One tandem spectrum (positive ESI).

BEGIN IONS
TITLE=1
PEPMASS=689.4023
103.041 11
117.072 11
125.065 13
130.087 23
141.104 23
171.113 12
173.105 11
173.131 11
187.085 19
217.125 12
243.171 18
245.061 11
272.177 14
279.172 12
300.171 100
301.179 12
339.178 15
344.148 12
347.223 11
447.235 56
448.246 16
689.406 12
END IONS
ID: By mass alone: 130.087 C6H12NO2+. Formula: undetermined. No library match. Elutes at 5.0 min.

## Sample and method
Source: Porites
MS platform: maXis
Study design: Coral (Porites) samples were collected to allow 3D visualization of the coral metabolome.
Material: coral tissue
Project: 3D Coral Metabolomics
